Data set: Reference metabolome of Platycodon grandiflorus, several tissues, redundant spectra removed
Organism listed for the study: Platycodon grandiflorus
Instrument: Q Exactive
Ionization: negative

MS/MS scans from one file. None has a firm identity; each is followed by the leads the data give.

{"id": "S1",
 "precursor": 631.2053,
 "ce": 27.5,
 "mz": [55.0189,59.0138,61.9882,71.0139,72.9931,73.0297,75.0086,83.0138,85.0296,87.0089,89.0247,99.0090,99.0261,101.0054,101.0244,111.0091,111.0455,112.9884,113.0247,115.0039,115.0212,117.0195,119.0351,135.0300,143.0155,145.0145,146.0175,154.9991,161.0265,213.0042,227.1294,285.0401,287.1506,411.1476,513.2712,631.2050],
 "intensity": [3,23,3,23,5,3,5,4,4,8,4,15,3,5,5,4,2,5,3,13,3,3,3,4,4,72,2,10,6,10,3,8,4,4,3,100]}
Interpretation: By mass alone: 145.0145 C5H5O5-, 115.0039 C4H3O4-, 111.0091 C5H3O3-, 101.0244 C4H5O3-, 99.0090 C4H3O3-, 89.0247 C3H5O3-, 87.0089 C3H3O3-, 85.0296 C4H5O2-, 83.0138 C4H3O2-, 75.0086 C2H3O3-, 72.9931 C2HO3-, 71.0139 C3H3O2-, 59.0138 C2H3O2-. No formula scored well. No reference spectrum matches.

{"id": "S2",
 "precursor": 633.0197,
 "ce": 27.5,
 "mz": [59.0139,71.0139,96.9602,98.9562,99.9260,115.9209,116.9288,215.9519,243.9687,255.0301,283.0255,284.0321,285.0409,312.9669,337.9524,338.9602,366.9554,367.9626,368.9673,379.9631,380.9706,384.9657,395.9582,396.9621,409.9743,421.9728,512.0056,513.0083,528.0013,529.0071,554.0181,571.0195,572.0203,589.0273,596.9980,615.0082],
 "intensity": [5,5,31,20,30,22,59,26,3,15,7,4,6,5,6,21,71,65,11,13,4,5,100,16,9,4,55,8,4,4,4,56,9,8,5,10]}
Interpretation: Reads as inorganic or metal-containing ion.

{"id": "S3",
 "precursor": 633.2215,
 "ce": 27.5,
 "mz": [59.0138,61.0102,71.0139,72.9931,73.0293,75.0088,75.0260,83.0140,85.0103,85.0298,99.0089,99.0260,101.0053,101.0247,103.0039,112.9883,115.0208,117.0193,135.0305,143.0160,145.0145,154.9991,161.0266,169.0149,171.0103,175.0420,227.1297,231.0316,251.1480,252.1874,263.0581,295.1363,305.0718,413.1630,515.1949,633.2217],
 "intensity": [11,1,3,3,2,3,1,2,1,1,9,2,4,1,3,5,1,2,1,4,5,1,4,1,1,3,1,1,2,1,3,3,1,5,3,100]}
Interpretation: By mass alone: 145.0145 C5H5O5-, 103.0039 C3H3O4-, 101.0247 C4H5O3-, 99.0089 C4H3O3-, 85.0298 C4H5O2-, 83.0140 C4H3O2-, 75.0088 C2H3O3-, 73.0293 C3H5O2-, 72.9931 C2HO3-, 71.0139 C3H3O2-, 59.0138 C2H3O2-. No formula scored well. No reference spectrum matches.

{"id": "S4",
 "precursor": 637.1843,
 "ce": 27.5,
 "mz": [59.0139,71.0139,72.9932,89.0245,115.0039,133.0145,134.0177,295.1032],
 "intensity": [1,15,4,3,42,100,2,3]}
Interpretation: By mass alone: 115.0039 C4H3O4-, 71.0139 C3H3O2-. No formula scored well. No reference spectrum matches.

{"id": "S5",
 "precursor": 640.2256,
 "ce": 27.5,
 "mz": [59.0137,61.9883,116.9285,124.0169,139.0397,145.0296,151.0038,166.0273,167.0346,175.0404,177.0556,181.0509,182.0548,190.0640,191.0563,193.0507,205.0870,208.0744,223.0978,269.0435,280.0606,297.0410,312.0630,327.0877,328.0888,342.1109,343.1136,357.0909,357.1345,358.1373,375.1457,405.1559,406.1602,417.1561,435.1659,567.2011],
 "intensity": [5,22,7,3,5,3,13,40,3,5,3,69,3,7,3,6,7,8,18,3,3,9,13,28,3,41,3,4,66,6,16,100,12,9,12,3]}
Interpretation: Candidate ion formulas, none certain: C29H38NO15- (score 0.88, explains 89%). Assuming C29H38NO15-: fragment formulas: 435.1659 C22H27O9-, 417.1561 C22H25O8-, 405.1559 C21H25O8-, 375.1457 C20H23O7-, 357.1345 C20H21O6-, 327.0877 C18H15O6-, 297.0410 C16H9O6-, 223.0978 C12H15O4-, 205.0870 C12H13O3-, 193.0507 C10H9O4-, 181.0509 C9H9O4-, 175.0404 C10H7O3-, 139.0397 C7H7O3-, 59.0137 C2H3O2-. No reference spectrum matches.

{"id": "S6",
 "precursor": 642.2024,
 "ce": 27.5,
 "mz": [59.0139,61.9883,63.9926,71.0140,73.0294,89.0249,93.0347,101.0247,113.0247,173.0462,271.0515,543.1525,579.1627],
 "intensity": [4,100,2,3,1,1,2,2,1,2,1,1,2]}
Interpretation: Candidate ion formulas, none certain: C28H36NO16- (score 0.14, explains 91%). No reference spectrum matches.

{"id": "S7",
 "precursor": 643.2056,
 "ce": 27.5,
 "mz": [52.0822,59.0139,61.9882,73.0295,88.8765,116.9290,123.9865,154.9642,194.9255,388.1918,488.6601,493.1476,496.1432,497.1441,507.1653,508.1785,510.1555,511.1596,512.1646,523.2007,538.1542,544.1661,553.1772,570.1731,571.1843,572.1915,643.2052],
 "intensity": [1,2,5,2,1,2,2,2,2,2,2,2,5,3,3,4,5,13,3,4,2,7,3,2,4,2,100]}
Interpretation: By mass alone: 73.0295 C3H5O2-, 59.0139 C2H3O2-. No formula scored well. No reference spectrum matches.

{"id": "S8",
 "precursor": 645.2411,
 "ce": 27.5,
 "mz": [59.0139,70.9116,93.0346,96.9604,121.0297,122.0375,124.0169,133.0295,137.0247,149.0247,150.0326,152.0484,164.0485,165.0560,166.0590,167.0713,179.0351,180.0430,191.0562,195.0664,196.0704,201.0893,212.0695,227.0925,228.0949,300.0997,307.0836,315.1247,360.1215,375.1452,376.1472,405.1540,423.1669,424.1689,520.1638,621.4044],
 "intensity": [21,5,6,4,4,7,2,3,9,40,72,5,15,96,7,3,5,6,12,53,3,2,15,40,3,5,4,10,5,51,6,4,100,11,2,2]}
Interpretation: Candidate ion formulas, none certain: C29H41O16- (score 0.88, explains 91%). If right, neutral C29H42O16, [M-H]-. Assuming C29H41O16-: assigned ions: 423.1669 C21H27O9-, 375.1452 C20H23O7-, 315.1247 C18H19O5-, 227.0925 C11H15O5-, 195.0664 C10H11O4-, 191.0562 C7H11O6-, 179.0351 C9H7O4-, 165.0560 C9H9O3-, 149.0247 C8H5O3-, 137.0247 C7H5O3-, 121.0297 C7H5O2-, 93.0346 C6H5O-, 59.0139 C2H3O2-. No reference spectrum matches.

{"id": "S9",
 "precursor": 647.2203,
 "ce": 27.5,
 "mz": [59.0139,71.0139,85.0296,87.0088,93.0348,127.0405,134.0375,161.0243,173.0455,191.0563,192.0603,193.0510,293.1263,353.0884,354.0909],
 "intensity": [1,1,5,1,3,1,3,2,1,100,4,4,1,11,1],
 "assignment": ["","","C4H5O2-","","","","","","","C7H11O6-","","","","C16H17O9-",""]}
Interpretation: Likely formula C28H40O17 ([M-H]-, ion C28H39O17-).

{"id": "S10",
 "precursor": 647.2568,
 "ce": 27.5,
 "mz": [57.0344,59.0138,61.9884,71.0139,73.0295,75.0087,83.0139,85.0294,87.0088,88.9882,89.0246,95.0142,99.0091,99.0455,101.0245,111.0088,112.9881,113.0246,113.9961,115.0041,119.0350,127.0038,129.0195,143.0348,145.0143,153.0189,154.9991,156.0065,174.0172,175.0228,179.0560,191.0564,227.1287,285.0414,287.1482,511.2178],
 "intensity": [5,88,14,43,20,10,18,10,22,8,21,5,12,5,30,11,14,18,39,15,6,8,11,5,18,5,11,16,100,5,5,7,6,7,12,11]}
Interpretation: By mass alone: 129.0195 C5H5O4-, 127.0038 C5H3O4-, 119.0350 C4H7O4-, 115.0041 C4H3O4-, 113.0246 C5H5O3-, 111.0088 C5H3O3-, 101.0245 C4H5O3-, 99.0455 C5H7O2-, 99.0091 C4H3O3-, 89.0246 C3H5O3-, 87.0088 C3H3O3-, 85.0294 C4H5O2-, 83.0139 C4H3O2-, 75.0087 C2H3O3-, 73.0295 C3H5O2-, 71.0139 C3H3O2-, 59.0138 C2H3O2-. Candidate ion formulas, none certain: C30H47O11S2- (score 0.15, explains 96%). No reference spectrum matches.

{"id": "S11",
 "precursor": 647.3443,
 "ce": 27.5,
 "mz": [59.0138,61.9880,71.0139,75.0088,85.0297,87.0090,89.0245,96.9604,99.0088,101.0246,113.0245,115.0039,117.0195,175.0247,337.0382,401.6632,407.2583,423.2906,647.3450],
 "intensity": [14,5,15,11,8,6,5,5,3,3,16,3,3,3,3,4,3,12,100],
 "assignment": ["C2H3O2-","","C3H3O2-","C2H3O3-","C4H5O2-","C3H3O3-","C3H5O3-","","C4H3O3-","C4H5O3-","C5H5O3-","C4H3O4-","C4H5O4-","C6H7O6-","","","","C28H39O3-","C35H51O11- precursor"]}
Interpretation: Tentative composition C35H51O11-.

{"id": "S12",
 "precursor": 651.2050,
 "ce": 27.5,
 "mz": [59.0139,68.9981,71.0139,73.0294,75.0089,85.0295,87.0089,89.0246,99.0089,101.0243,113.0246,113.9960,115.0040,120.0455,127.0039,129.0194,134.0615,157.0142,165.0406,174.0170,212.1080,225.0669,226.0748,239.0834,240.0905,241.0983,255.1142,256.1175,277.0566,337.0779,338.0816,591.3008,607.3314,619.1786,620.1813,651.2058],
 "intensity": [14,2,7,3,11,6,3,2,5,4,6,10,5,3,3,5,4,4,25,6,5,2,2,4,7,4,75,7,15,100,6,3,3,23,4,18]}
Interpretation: Mass differences fit CH4O to 619.1786. Candidate ion formulas, none certain: C29H35N2O15- (score 0.64, explains 97%). If right, neutral C29H36N2O15, [M-H]-. Assuming C29H35N2O15-: main product ions: 619.1786 C28H31N2O14-, 277.0566 C10H13O9-, 255.1142 C15H15N2O2-, 241.0983 C14H13N2O2-, 239.0834 C14H11N2O2-, 212.1080 C14H14NO-, 165.0406 C5H9O6-, 129.0194 C5H5O4-, 115.0040 C4H3O4-, 113.0246 C5H5O3-, 99.0089 C4H3O3-, 85.0295 C4H5O2-, 75.0089 C2H3O3-, 71.0139 C3H3O2-, 59.0139 C2H3O2-. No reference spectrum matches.

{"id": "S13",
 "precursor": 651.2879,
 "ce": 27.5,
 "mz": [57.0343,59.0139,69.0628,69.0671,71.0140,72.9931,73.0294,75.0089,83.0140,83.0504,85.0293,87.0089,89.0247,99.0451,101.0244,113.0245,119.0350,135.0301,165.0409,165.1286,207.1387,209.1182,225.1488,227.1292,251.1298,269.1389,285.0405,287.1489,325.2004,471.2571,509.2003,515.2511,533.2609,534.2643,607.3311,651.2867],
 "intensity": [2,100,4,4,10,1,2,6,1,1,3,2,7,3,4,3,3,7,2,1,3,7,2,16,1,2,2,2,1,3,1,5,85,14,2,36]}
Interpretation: By mass alone: 89.0247 C3H5O3-, 75.0089 C2H3O3-, 71.0140 C3H3O2-, 59.0139 C2H3O2-. No formula scored well. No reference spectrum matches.

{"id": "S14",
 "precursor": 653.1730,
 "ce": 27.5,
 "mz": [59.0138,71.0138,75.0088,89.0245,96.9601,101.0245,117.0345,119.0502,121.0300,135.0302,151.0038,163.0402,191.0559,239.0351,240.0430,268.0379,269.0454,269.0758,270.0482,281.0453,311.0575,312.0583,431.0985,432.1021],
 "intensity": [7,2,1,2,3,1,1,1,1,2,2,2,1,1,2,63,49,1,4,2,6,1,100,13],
 "assignment": ["C2H3O2-","","","","","","","","","","","","","","","C15H8O5-•","C15H9O5-","","","","C17H11O6-","","C21H19O10-",""]}
Interpretation: [M+CH3COO]- of C27H30O15; a weak lead is O=c1c(-c2ccc(OC3OC(CO)C(O)C(O)C3O)cc2)coc2cc(OC3OC(CO)C(O)C(O)C3O)cc(O)c12 or something close to it.
Candidates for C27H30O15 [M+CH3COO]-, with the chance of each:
  O=c1c(-c2ccc(OC3OC(CO)C(O)C(O)C3O)cc2)coc2cc(OC3OC(CO)C(O)C(O)C3O)cc(O)c12: 0.13
  other: 0.87

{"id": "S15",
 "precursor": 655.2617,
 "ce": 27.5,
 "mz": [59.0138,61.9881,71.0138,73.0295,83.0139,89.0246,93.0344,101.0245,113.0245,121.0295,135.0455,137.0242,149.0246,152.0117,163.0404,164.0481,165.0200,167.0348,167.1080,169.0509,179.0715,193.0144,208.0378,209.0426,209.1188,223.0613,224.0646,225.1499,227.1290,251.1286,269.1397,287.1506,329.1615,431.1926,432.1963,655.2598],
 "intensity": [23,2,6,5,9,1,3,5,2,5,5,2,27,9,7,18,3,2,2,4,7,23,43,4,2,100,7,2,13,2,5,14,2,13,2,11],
 "assignment": ["C2H3O2-","","C3H3O2-","C3H5O2-","C4H3O2-","","","C4H5O3-","","C7H5O2-","C8H7O2-","","C8H5O3-","","C9H7O3-","C9H8O3-•","","","","C8H9O4-","C10H11O3-","C9H5O5-","C10H8O5-•","","","C11H11O5-","","","C12H19O4-","","C14H21O5-","C14H23O6-","","C20H31O10-","","C31H43O15- precursor"]}
Interpretation: Tentative composition C31H43O15-.

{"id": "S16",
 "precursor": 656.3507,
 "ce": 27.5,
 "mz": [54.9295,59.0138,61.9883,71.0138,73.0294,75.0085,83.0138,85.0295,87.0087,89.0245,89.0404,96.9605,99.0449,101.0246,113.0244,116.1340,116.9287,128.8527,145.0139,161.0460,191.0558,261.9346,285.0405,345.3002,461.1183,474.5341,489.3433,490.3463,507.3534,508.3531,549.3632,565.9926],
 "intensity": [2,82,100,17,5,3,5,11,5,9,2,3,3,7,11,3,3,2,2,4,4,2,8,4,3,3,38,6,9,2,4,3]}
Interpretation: By mass alone: 113.0244 C5H5O3-, 101.0246 C4H5O3-, 89.0245 C3H5O3-, 85.0295 C4H5O2-, 71.0138 C3H3O2-, 59.0138 C2H3O2-. No formula scored well. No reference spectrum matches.
